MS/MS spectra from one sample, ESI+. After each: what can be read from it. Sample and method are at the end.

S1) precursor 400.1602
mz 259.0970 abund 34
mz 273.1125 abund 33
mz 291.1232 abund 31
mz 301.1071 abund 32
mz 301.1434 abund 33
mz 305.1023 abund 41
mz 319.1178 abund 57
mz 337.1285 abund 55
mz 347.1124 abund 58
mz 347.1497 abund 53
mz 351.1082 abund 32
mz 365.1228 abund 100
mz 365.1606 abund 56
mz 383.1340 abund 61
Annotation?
Ion C18H26NO9+, likely [M+NH4]+ of C18H22O9; structure open. (p = 0.97). Retention 4.4 min.

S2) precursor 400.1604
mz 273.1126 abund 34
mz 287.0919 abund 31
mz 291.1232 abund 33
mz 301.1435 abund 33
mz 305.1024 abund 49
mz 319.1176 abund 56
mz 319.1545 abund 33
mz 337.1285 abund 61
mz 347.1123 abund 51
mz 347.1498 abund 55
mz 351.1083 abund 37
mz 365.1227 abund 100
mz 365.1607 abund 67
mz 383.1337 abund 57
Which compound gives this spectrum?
Ion C18H26NO9+, likely [M+NH4]+ of C18H22O9; structure open. (p = 0.99). Retention 4.5 min.

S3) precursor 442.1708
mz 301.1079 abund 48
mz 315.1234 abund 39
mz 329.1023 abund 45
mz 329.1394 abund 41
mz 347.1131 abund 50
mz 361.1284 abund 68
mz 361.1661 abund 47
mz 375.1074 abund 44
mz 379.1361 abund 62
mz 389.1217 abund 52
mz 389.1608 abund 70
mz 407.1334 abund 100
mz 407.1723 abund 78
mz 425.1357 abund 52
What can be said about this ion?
Ion C20H28NO10+, likely [M+NH4]+ of C20H24O10; structure open. (p = 0.96). Retention 4.9 min.

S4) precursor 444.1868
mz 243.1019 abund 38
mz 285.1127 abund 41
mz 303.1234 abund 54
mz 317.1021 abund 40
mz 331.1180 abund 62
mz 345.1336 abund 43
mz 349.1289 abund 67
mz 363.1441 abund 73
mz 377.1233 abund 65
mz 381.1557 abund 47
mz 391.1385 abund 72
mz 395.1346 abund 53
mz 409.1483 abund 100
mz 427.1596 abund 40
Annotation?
Ion C20H30NO10+, likely [M+NH4]+ of C20H26O10; structure open. (p = 0.98). Retention 5.1 min.

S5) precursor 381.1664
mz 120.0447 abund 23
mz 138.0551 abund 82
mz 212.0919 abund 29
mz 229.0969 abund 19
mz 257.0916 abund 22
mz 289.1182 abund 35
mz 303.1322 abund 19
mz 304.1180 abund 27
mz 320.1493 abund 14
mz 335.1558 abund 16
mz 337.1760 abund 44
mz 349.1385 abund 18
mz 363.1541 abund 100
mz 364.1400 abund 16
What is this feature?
Ion C18H25N2O7+, likely [M+H]+ of C18H24N2O7; structure open. (p = 0.90). Retention 5.0 min.

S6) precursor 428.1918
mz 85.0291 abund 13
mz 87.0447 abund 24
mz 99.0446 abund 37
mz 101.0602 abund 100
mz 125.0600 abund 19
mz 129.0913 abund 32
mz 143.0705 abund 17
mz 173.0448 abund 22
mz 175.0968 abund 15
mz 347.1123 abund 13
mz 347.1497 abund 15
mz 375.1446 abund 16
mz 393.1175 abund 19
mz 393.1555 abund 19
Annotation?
Ion C20H30NO9+, likely [M+NH4]+ of C20H26O9; structure open. (p = 0.85). Retention 4.4 min.

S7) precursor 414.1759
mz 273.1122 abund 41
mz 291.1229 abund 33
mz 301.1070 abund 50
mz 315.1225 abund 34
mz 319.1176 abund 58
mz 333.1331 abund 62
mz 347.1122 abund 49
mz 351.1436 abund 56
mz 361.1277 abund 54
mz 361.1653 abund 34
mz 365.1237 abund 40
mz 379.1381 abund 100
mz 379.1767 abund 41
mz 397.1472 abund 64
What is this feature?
Ion C19H28NO9+, likely [M+NH4]+ of C19H24O9; structure open. (p = 0.98). Retention 5.2 min.

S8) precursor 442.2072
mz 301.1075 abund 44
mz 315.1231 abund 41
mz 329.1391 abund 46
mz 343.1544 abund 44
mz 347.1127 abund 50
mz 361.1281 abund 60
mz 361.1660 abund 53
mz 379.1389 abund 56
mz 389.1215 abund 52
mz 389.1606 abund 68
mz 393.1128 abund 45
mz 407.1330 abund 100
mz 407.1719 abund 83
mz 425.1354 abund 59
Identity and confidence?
Ion C21H32NO9+, likely [M+NH4]+ of C21H28O9; structure open. (p = 0.90). Retention 5.0 min.

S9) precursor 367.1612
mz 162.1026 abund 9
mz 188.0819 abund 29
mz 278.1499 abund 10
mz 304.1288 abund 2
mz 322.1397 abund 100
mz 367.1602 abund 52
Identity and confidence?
Best ion formula, uncertain: C16H23N4O6+. (p = 0.76). Retention 4.3 min.

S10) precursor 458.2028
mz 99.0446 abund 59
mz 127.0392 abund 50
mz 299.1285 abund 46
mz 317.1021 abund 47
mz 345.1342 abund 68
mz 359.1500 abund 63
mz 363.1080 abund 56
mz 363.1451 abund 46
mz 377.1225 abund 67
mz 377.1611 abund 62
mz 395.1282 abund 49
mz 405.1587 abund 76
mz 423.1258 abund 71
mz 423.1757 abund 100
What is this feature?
Ion C21H32NO10+, likely [M+NH4]+ of C21H28O10; structure open. (p = 0.94). Retention 4.7 min.

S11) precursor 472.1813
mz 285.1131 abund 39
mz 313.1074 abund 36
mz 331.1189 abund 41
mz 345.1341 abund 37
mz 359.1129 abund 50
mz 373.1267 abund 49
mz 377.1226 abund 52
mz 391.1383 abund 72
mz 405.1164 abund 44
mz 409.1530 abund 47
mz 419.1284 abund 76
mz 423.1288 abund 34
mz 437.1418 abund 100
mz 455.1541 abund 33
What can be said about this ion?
Ion formula C21H30NO11+; adduct and structure open. Retention 4.4 min.

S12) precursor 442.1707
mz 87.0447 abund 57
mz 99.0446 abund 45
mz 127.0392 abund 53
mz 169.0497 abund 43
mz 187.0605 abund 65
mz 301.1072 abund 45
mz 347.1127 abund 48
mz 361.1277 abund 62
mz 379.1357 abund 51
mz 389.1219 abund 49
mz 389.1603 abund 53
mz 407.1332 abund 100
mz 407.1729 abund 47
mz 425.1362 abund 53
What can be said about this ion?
Ion C20H28NO10+, likely [M+NH4]+ of C20H24O10; structure open. (p = 0.99). Retention 4.8 min.

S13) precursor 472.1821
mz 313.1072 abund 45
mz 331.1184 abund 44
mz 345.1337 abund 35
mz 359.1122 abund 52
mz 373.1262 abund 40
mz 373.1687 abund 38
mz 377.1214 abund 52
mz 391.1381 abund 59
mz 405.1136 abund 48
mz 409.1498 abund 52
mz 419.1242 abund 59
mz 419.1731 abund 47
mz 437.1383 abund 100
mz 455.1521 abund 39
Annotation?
Assigned ions: 409.1498 C20H25O9+, 345.1337 C19H21O6+, 331.1184 C18H19O6+, 313.1072 C18H17O5+. Ion formula C21H30NO11+; adduct and structure open. Retention 4.6 min.

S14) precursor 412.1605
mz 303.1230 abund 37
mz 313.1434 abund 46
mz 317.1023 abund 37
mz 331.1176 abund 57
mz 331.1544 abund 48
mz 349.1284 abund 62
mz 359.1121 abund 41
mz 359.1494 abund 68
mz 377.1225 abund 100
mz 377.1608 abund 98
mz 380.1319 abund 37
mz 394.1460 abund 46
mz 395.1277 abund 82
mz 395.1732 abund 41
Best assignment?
Ion formula C19H26NO9+; adduct and structure open. Retention 4.5 min.

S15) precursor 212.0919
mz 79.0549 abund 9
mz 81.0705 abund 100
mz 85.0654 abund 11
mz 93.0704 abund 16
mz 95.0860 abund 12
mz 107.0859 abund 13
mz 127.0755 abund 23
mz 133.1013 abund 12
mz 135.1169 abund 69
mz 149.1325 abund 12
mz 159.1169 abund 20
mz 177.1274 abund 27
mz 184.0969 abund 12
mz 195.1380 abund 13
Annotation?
Ion formula C10H14NO4+; adduct and structure open. A better scan would help confirm this. (p = 0.97). Retention 4.7 min.

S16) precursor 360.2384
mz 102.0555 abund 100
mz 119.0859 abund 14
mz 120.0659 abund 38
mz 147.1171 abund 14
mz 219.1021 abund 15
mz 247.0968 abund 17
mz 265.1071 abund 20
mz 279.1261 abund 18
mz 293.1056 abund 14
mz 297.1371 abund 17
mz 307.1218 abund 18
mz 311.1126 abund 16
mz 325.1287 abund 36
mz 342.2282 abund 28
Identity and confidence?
Mass differences fit H2O to 342.2282. Low-mass fragments fit 147.1171 C11H15+, 120.0659 C4H10NO3+, 119.0859 C9H11+, 102.0555 C4H8NO2+. Retention 5.0 min.

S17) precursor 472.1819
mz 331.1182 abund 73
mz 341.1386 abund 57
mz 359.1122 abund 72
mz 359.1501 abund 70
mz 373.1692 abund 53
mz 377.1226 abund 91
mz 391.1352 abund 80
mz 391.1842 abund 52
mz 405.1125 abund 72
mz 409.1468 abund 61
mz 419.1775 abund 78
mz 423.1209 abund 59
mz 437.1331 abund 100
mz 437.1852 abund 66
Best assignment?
Ion C21H30NO11+, likely [M+NH4]+ of C21H26O11; structure open. Retention 5.1 min.

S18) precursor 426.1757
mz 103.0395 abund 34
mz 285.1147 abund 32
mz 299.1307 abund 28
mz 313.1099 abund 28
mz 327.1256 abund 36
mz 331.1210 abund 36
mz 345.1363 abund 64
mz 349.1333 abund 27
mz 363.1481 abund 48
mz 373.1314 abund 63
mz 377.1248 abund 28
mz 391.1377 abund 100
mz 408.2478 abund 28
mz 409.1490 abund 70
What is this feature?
Ion formula C20H28NO9+; adduct and structure open. Another ion of the same compound would help confirm this. Retention 4.6 min.

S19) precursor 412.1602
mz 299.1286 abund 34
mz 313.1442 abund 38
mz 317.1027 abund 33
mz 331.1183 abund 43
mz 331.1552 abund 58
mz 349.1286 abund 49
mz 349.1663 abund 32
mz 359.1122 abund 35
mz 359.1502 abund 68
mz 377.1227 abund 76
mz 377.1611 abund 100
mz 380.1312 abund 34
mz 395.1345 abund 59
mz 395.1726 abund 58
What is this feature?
Main product ions: 395.1345 C19H23O9+, 349.1286 C18H21O7+. Ion formula C19H26NO9+; adduct and structure open. (p = 0.94). Retention 4.8 min.

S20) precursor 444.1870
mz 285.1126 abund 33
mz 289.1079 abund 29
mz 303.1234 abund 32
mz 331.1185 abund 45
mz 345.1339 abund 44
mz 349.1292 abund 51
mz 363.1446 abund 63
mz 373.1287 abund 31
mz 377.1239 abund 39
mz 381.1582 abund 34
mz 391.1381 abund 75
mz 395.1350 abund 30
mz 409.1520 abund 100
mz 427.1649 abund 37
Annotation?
Main product ions: 363.1446 C19H23O7+, 349.1292 C18H21O7+. Ion C20H30NO10+, likely [M+NH4]+ of C20H26O10; structure open. (p = 0.97). Retention 4.6 min.

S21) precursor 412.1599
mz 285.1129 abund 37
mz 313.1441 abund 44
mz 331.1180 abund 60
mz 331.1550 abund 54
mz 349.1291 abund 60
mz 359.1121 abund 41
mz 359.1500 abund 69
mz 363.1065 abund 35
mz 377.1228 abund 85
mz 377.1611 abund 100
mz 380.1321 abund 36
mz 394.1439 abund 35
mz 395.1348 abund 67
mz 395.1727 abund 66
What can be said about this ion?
Ion formula C19H26NO9+; adduct and structure open. (p = 0.94). Retention 4.7 min.

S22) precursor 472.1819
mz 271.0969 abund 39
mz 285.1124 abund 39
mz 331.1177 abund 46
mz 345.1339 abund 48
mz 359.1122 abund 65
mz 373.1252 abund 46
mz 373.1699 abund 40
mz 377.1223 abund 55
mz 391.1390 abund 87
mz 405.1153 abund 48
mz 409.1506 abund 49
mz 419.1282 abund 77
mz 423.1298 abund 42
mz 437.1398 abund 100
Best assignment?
Ion C21H30NO11+, likely [M+NH4]+ of C21H26O11; structure open. (p = 0.98). Retention 4.5 min.

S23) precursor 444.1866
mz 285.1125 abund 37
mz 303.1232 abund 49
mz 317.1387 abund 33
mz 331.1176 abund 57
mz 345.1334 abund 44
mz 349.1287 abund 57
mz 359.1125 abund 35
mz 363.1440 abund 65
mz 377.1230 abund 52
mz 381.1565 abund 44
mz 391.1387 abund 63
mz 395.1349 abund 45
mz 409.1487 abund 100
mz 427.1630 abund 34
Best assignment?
Ion C20H30NO10+, likely [M+NH4]+ of C20H26O10; structure open. (p = 0.98). Retention 5.0 min.

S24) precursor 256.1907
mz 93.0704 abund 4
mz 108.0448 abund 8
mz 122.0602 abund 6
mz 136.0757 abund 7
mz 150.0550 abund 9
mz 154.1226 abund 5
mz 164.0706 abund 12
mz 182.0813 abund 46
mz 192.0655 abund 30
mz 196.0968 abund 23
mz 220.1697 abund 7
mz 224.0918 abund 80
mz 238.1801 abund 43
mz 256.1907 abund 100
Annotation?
Fragment formulas: 238.1801 C14H24NO2+, 108.0448 C6H6NO+. Best ion formula, uncertain: C14H26NO3+. Much of the strong signal is not assigned to this ion. Retention 4.6 min.

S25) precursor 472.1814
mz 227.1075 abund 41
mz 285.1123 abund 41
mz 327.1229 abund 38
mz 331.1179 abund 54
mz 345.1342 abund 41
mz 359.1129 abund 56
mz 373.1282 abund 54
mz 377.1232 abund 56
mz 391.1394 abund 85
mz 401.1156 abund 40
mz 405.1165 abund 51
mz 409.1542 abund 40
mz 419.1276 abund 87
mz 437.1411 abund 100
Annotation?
Fragment formulas: 391.1394 C20H23O8+, 377.1232 C19H21O8+, 373.1282 C20H21O7+, 359.1129 C19H19O7+. Ion formula C21H30NO11+; adduct and structure open. (p = 1.00). Retention 4.3 min.

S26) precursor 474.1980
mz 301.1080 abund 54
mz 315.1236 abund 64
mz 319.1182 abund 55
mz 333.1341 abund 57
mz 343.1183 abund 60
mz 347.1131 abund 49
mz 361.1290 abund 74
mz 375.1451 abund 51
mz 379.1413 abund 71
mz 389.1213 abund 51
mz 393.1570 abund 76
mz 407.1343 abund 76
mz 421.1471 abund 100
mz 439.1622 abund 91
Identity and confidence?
Ion C21H32NO11+, likely [M+NH4]+ of C21H28O11; structure open. (p = 0.90). Retention 5.0 min.

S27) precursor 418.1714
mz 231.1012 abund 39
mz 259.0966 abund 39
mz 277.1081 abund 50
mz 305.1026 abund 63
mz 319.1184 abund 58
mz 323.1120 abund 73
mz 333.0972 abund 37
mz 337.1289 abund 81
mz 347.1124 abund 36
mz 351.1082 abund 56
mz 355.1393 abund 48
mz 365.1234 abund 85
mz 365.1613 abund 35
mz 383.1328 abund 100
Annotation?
Ion C18H28NO10+, likely [M+NH4]+ of C18H24O10; structure open. (p = 0.95). Retention 4.4 min.

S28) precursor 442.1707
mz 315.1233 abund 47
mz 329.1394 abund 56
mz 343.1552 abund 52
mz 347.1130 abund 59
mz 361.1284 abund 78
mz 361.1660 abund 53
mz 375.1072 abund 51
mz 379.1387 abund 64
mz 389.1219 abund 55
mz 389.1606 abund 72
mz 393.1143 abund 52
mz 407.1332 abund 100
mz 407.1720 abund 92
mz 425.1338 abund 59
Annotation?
Peaks explained: 379.1387 C19H23O8+, 361.1284 C19H21O7+. Ion C20H28NO10+, likely [M+NH4]+ of C20H24O10; structure open. (p = 0.97). Retention 5.0 min.

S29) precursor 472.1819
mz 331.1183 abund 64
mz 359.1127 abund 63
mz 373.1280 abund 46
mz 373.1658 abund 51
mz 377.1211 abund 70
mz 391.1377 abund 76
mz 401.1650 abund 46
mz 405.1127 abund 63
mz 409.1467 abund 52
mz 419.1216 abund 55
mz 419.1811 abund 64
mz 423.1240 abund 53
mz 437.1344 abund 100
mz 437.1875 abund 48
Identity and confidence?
Fragments: 359.1127 C19H19O7+, 331.1183 C18H19O6+. Ion formula C21H30NO11+; adduct and structure open. Retention 4.9 min.

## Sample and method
Source given for the study: environmental samples
Acquired on: Q Exactive
Preparation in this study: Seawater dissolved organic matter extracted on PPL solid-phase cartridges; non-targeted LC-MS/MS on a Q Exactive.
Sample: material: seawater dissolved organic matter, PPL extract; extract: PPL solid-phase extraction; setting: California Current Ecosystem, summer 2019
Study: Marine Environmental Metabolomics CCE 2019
